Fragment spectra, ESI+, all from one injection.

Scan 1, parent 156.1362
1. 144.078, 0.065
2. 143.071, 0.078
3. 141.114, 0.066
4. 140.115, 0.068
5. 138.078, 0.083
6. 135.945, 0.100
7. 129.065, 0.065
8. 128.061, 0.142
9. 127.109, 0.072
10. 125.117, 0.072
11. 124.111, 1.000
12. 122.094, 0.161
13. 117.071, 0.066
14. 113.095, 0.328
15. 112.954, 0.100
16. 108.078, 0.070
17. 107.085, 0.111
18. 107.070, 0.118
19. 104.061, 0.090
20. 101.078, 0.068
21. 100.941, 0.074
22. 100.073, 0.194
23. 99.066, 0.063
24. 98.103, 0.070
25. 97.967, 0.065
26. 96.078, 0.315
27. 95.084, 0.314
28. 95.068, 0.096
Precursor loses CH4O to 124.111, C4H8 to 100.073. Candidate ion formulas, none certain: C9H18NO+, score 0.48. Observed at 341 s.

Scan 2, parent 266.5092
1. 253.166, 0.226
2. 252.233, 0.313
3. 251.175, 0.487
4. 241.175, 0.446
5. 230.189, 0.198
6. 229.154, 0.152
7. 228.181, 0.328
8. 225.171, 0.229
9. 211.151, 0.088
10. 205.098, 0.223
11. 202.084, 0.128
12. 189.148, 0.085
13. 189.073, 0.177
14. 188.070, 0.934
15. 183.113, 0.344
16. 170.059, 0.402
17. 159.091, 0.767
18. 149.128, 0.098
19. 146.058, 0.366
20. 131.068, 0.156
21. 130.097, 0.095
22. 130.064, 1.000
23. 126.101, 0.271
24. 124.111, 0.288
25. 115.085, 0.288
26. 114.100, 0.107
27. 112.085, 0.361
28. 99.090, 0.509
Not annotated. Observed at 348 s.

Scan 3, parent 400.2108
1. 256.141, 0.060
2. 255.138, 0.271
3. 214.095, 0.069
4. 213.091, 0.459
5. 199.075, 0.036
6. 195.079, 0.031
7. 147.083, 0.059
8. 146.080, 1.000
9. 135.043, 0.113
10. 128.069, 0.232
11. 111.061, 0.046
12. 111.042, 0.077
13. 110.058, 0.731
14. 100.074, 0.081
Candidate ion formulas, none certain: C23H30NO5+, score 0.66; C20H34NO5S+, score 0.18. If C23H30NO5+: peaks explained: 255.138 C17H19O2+, 213.091 C14H13O2+, 146.080 C6H12NO3+, 135.043 C8H7O2+, 128.069 C6H10NO2+, 111.042 C6H7O2+, 110.058 C6H8NO+, 100.074 C5H10NO+. Observed at 387 s.

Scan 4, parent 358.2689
1. 328.202, 0.087
2. 306.168, 0.053
3. 254.229, 0.073
4. 246.191, 0.055
5. 245.187, 0.365 = C17H25O+
6. 244.167, 0.060 = C16H22NO+
7. 228.174, 0.065 = C16H22N+
8. 227.176, 0.198 = C17H23+
9. 200.184, 0.089
10. 199.179, 1.000 = C11H23N2O+
11. 182.153, 0.111 = C11H20NO+
12. 170.154, 0.074 = C10H20NO+
13. 159.092, 0.058
14. 157.122, 0.066 = C9H17O2+
15. 147.076, 0.057 = C5H11N2O3+
16. 145.070, 0.078
17. 144.043, 0.065 = C9H6NO+
18. 132.101, 0.143 = C6H14NO2+
19. 130.064, 0.070 = C9H8N+
20. 130.049, 0.053 = C5H8NO3+
21. 129.100, 0.074 = C6H13N2O+
22. 129.069, 0.053 = C10H9+
23. 124.111, 0.066 = C8H14N+
24. 116.068, 0.123 = C5H10NO2+
25. 114.089, 0.056 = C6H12NO+
26. 113.104, 0.051
27. 105.030, 0.075
28. 101.092, 0.065
Likely formula C18H35N3O4 ([M+H]+, ion C18H36N3O4+). Estimated probability 0.70. Observed at 396 s.
Ranked candidates for C18H35N3O4 [M+H]+: Leu-leu-leu, CC(C)CC(N)C(=O)NC(CC(C)C)C(=O)NC(CC(C)C)C(=O)O: 0.21 | Leu-Ile-Ile, CCC(C)C(NC(=O)C(NC(=O)C(N)CC(C)C)C(C)CC)C(=O)O: 0.11 | Ile-Ile-Ile, CCC(C)C(N)C(=O)NC(C(=O)NC(C(=O)O)C(C)CC)C(C)CC: 0.10 | Leu-Leu-Ile, CCC(C)C(NC(=O)C(CC(C)C)NC(=O)C(N)CC(C)C)C(=O)O: 0.05 | other: 0.53

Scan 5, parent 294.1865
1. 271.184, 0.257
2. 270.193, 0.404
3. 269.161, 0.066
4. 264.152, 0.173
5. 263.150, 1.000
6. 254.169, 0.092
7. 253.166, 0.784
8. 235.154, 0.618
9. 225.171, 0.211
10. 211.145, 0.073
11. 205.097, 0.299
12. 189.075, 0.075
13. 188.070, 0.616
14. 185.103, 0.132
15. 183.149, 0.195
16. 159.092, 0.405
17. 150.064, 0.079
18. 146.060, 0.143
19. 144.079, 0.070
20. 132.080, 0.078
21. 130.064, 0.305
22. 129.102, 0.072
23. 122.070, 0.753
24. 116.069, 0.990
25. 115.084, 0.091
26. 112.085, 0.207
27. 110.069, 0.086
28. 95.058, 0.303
Low-mass fragments fit 116.069 C5H10NO2+, 115.084 C5H11N2O+. Observed at 291 s.

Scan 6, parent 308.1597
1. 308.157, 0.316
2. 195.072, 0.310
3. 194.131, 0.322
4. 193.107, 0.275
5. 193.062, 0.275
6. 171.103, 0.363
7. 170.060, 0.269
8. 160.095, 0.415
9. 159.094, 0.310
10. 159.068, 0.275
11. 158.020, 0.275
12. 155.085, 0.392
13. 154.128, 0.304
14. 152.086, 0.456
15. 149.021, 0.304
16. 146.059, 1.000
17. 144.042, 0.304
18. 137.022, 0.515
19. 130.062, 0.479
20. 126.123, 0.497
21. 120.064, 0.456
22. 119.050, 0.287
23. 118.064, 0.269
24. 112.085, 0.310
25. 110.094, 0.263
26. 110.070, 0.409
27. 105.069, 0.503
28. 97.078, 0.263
Low-mass fragments fit 120.064 C4H10NO3+. Observed at 365 s.

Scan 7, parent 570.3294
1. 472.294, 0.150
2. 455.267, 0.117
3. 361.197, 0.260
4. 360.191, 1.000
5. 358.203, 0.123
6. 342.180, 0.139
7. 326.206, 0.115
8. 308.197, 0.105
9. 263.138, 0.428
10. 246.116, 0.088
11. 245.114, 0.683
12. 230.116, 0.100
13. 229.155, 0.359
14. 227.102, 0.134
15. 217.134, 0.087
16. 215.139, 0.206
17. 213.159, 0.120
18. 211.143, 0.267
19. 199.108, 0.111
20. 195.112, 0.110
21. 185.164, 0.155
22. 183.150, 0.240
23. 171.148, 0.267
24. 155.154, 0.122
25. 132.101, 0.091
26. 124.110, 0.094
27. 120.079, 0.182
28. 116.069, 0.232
Low-mass fragments fit 155.154 C9H19N2+, 116.069 C5H10NO2+. Observed at 375 s.

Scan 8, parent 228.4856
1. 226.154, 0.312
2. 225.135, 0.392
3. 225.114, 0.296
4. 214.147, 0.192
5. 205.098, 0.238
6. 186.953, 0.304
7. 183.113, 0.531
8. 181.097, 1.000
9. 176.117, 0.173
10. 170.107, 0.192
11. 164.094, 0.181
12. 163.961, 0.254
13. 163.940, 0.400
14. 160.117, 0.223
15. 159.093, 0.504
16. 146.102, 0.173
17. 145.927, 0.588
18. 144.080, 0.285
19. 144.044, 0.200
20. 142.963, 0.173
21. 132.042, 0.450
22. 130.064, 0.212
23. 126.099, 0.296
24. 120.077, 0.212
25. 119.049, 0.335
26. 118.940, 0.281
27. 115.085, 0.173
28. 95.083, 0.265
No annotation. Observed at 242 s.

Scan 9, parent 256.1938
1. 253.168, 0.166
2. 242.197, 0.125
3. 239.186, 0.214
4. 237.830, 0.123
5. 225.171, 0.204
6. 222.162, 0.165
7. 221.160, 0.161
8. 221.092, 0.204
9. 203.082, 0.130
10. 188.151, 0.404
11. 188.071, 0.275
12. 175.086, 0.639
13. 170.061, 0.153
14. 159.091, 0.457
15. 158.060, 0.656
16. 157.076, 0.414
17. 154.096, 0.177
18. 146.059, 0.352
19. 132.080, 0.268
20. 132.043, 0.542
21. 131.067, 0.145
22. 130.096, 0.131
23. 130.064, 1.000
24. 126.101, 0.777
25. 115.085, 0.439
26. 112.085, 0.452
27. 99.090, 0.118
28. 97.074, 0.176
Unassigned. Observed at 261 s.

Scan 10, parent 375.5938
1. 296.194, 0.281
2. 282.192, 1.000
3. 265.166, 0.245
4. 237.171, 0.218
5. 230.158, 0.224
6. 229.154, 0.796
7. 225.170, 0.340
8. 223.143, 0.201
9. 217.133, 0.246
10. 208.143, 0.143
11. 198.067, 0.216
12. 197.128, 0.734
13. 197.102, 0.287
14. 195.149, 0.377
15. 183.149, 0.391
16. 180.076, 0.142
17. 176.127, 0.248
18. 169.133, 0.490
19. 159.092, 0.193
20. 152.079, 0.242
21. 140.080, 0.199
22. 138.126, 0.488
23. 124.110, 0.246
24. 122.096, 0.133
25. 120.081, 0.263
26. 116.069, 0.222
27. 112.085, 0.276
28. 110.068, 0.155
Low-mass fragments fit 122.096 C8H12N+, 116.069 C5H10NO2+. Observed at 357 s.

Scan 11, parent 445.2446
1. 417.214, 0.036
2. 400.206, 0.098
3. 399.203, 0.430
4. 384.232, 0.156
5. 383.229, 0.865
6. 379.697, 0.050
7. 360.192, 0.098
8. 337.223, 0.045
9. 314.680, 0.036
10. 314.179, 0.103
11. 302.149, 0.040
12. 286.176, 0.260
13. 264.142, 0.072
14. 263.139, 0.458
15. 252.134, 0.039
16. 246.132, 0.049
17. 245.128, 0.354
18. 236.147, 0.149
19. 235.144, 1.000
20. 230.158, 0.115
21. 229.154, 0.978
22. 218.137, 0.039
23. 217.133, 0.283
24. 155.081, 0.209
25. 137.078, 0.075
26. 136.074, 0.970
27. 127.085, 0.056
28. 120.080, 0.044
Precursor loses C2H6O to 399.203. Observed at 358 s.

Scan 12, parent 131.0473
1. 105.043, 0.258
2. 104.055, 0.075
3. 103.052, 1.000 = C8H7+ (CO lost)
4. 102.044, 0.159
5. 95.048, 0.063
[M+H-H2O]+ of C9H8O2; best candidate, uncertain: Cinnamic acid, O=C(O)C=Cc1ccccc1. Likely class: Cinnamic acids and derivatives. Estimated probability 0.68. Observed at 359 s.
Ranked candidates for C9H8O2 [M+H-H2O]+: Cinnamic acid, O=C(O)C=Cc1ccccc1: 0.68 | other: 0.32

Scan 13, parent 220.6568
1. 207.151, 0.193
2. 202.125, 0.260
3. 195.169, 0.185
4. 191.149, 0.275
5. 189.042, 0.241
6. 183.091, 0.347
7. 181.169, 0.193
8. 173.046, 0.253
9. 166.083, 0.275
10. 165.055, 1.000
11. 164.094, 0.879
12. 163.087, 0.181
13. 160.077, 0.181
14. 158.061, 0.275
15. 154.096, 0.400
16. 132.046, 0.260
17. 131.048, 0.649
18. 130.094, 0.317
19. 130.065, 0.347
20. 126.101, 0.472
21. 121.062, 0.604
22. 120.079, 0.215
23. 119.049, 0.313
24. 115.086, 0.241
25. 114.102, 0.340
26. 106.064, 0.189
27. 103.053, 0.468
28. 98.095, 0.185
Unassigned. Observed at 255 s.

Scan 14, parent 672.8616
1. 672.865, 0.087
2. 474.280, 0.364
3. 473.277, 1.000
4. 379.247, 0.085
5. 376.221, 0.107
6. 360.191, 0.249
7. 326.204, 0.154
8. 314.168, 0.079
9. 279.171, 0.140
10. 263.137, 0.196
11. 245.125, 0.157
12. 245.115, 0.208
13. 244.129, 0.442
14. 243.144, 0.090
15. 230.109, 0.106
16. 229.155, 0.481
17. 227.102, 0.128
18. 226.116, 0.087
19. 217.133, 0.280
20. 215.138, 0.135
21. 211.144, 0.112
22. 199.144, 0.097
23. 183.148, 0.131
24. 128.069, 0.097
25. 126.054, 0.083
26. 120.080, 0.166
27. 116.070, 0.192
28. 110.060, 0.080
Low-mass fragments fit 120.080 C8H10N+, 116.070 C5H10NO2+. Observed at 373 s.

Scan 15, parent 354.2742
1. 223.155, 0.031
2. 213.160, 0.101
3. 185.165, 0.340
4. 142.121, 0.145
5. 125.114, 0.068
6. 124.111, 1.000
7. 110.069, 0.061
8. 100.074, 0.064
Candidate ion formulas, none certain: C19H36N3O3+, score 0.46. Observed at 310 s.

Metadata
Organism or sample type: Photorhabdus
Mass spectrometer: impact
Study design: UPLC-HRMS screen of 30 entomopathogenic bacterial strains of the genera Xenorhabdus and Photorhabdus. Culture extracts of each strain were measured alongside blanks and medium controls to compare their metabolite profiles.
Preparation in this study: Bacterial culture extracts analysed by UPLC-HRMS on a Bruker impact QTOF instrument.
Dataset: Xenorhabdus Photorhabdus GoetheUni
Keywords: Xenorhabdus, Photorhabus
